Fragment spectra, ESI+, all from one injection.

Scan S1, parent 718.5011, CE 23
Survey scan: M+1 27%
718.500 | 0.321 <C38H73NO9P+ precursor>,
184.073 | 1.000 <C5H15NO4P+>
ID: Likely formula C38H74NO10P ([M+H-H2O]+, ion C38H73NO9P+). A better scan would help confirm this. Elutes at 342 s.

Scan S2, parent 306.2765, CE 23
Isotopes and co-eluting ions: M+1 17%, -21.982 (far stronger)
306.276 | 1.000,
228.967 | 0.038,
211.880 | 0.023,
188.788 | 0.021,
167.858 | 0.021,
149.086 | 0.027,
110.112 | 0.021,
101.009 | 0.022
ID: Composition C18H37NNaO+; not identified further. This ion alone may not settle the call. Elutes at 334 s.

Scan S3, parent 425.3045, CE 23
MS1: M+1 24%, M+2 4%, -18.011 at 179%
425.304 | 0.615 <C28H41O3+ precursor>,
407.294 | 1.000 <C28H39O2+ (loss of H2O)>
ID: Best ion formula, uncertain: C28H41O3+. Elutes at 338 s.
Structure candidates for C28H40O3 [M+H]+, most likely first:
- 9alpha,11alpha-dihydroxyergosta-4,6,8(14),22-tetraen-3-one, CC(C)C(C)C=CC(C)C1CCC2=C3C=CC4=CC(=O)CCC4(C)C3(O)C(O)CC21C 0.14
- 9alpha,15alpha-dihydroxyergosta-4,6,8(14),22-tetraene-3-one, CC(C)C(C)C=CC(C)C1CC(O)C2=C3C=CC4=CC(=O)CCC4(C)C3(O)CCC21C 0.04
- not listed 0.82

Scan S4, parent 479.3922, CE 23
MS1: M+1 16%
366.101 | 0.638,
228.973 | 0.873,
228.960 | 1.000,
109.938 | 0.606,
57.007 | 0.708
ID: Best ion formula, uncertain: C29H52NO4+. The selected precursor is its M+1 isotope peak. Elutes at 334 s.

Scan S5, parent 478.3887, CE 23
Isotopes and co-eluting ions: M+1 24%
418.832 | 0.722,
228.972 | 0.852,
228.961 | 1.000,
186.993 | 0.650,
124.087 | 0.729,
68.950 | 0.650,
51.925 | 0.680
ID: Best ion formula, uncertain: C29H52NO4+. A better scan would help confirm this. Much of the strong signal is not assigned to this ion. Elutes at 340 s.

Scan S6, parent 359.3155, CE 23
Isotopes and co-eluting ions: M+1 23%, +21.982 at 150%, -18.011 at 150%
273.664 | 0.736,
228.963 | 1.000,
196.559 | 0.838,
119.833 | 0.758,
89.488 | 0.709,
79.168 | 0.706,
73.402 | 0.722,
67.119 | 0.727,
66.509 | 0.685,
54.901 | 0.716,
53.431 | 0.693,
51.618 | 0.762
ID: Composition C21H43O4+; not identified further. This ion alone may not settle the call. Much of the strong signal is not assigned to this ion. Elutes at 336 s.

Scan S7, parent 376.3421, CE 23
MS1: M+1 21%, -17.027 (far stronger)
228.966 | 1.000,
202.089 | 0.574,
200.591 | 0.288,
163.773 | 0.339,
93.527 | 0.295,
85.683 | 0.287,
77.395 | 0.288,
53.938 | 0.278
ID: Best ion formula, uncertain: C21H46NO4+. Much of the strong signal is not assigned to this ion. Elutes at 337 s.

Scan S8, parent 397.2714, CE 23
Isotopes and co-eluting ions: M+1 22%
341.236 | 0.179,
323.225 | 0.339,
290.356 | 0.116,
228.967 | 0.190,
155.143 | 0.935 <C10H19O+>,
143.894 | 0.096,
137.133 | 0.155 <C10H17+>,
127.112 | 1.000 <C8H15O+>,
125.142 | 0.100,
109.101 | 0.235 <C8H13+>,
99.080 | 0.199 <C6H11O+>,
95.085 | 0.297 <C7H11+>,
85.101 | 0.140 <C6H13+>,
81.070 | 0.845 <C6H9+>,
79.059 | 0.097,
71.086 | 0.176 <C5H11+>,
59.993 | 0.099,
57.070 | 0.502 <C4H9+>
ID: Best ion formula, uncertain: C21H42KO4+. This ion alone may not settle the call. Elutes at 339 s.

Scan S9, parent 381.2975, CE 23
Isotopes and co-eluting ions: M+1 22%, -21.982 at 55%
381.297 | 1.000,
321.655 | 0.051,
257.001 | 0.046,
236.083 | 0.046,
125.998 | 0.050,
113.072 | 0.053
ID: Best ion formula, uncertain: C21H42NaO4+. This ion alone may not settle the call. Elutes at 335 s.

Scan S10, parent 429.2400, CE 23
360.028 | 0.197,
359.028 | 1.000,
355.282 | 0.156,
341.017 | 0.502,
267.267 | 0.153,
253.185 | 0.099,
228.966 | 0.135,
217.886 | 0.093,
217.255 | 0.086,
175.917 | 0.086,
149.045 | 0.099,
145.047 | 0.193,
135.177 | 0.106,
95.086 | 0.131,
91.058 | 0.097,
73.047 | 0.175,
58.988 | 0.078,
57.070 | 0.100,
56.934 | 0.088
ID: Likely siloxane background ion. The spectrum may be mixed. Elutes at 335 s.

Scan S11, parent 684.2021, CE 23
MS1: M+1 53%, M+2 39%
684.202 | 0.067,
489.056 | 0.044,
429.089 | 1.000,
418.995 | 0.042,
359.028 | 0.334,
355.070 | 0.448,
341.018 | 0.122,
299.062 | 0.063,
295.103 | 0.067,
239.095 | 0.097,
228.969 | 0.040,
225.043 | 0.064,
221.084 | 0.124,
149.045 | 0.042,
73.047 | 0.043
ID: Likely siloxane background ion. Elutes at 339 s.

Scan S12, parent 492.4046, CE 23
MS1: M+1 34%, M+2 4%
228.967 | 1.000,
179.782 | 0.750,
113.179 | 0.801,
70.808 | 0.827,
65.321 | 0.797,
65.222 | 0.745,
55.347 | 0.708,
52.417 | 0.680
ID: Best ion formula, uncertain: C30H54NO4+. A better scan would help confirm this. Much of the strong signal is not assigned to this ion. Elutes at 343 s.

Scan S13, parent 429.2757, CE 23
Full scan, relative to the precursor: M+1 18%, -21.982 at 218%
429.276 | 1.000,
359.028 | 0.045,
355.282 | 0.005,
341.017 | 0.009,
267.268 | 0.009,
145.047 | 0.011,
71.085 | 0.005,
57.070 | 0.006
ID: Likely siloxane background ion. Elutes at 339 s.

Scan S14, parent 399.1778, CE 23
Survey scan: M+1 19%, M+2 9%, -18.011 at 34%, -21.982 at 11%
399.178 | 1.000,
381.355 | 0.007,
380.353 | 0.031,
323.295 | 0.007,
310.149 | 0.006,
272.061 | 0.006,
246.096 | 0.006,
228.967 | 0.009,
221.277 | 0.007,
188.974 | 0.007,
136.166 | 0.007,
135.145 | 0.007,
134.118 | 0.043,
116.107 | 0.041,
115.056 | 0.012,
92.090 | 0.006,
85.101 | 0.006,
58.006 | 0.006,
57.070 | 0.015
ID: No formula scored well. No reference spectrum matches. Elutes at 340 s.

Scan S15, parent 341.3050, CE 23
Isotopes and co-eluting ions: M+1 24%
341.305 | 0.550 <C21H41O3+ precursor>,
286.282 | 0.926,
285.279 | 0.146 <C18H37O2+ (loss of C3H4O)>,
268.272 | 0.510,
250.262 | 0.109,
138.136 | 0.107,
124.120 | 0.136,
123.117 | 0.181 <C9H15+>,
112.120 | 0.103,
111.117 | 0.184 <C8H15+>,
110.105 | 0.183,
109.101 | 0.296 <C8H13+>,
98.105 | 0.168,
97.101 | 0.431 <C7H13+>,
96.089 | 0.227,
95.086 | 0.454 <C7H11+>,
86.105 | 0.205,
85.101 | 0.600 <C6H13+>,
83.086 | 0.297 <C6H11+>,
82.073 | 0.114,
81.070 | 0.428 <C6H9+>,
72.089 | 0.282,
71.086 | 0.779 <C5H11+>,
69.070 | 0.149 <C5H9+>,
67.054 | 0.107 <C5H7+>,
58.073 | 0.271,
57.070 | 1.000 <C4H9+>,
57.034 | 0.315 <C3H5O+>
ID: Likely the lipid MG 18:0 (C21H42O4, [M+H-H2O]+). Elutes at 336 s.

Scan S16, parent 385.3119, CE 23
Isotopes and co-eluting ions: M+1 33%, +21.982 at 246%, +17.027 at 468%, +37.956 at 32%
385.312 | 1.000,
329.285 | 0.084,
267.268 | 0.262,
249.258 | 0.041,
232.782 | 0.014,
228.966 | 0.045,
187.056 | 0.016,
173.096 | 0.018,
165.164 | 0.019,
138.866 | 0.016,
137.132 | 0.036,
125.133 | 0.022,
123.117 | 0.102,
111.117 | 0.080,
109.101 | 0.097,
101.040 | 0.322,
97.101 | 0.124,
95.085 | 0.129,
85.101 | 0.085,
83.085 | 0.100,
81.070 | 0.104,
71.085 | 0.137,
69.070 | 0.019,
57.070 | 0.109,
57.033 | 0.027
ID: No formula scored well. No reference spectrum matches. Elutes at 338 s.

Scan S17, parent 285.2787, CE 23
285.279 | 1.000 <C18H37O2+ precursor>,
229.216 | 0.026 <C14H29O2+ (loss of C4H8)>,
215.200 | 0.032 <C13H27O2+ (loss of C5H10)>,
201.185 | 0.038 <C12H25O2+ (loss of C6H12)>,
187.169 | 0.032 <C11H23O2+ (loss of C7H14)>,
173.154 | 0.028 <C10H21O2+>,
159.138 | 0.023 <C9H19O2+>,
153.128 | 0.019 <C10H17O+>,
145.123 | 0.020 <C8H17O2+>,
131.107 | 0.026 <C7H15O2+>,
125.096 | 0.022 <C8H13O+>,
117.091 | 0.042 <C6H13O2+>,
103.075 | 0.107 <C5H11O2+>,
101.060 | 0.034 <C5H9O2+>,
97.101 | 0.036 <C7H13+>,
95.086 | 0.027 <C7H11+>,
89.060 | 0.118,
85.101 | 0.126 <C6H13+>,
83.086 | 0.054 <C6H11+>,
81.070 | 0.022 <C6H9+>,
71.086 | 0.220 <C5H11+>,
69.070 | 0.054 <C5H9+>,
57.070 | 0.282 <C4H9+>,
55.054 | 0.019 <C4H7+>
ID: [M+H]+ of C18H36O2; a weak lead is stearic acid, CCCCCCCCCCCCCCCCCC(=O)O or something close to it. Class: Fatty Acyls. The spectrum may be mixed. Elutes at 337 s.
Structure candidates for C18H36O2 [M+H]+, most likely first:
- stearic acid, CCCCCCCCCCCCCCCCCC(=O)O 0.51
- ethyl hexadecanoate, CCCCCCCCCCCCCCCC(=O)OCC 0.06
- not listed 0.43

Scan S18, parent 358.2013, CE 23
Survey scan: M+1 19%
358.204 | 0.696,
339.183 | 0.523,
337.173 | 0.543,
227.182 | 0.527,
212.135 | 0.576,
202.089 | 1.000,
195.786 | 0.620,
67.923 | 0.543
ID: Composition C21H28NO4+; not identified further. A better scan would help confirm this. Elutes at 335 s.

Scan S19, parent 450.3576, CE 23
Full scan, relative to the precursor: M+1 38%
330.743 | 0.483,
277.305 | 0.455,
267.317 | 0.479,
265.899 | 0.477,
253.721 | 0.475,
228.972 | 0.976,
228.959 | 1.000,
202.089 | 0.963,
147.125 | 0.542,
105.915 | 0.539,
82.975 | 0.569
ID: Best ion formula, uncertain: C27H48NO4+. A better scan would help confirm this. Elutes at 341 s.

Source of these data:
Organism or sample type: Homo sapiens
MS platform: Thermo Orbitrap Exploris 240
Strain: HFF-hTERT fibroblasts
Treatment: mock infection
Material: cultured fibroblast cells
Time: 24 hours post infection
Sample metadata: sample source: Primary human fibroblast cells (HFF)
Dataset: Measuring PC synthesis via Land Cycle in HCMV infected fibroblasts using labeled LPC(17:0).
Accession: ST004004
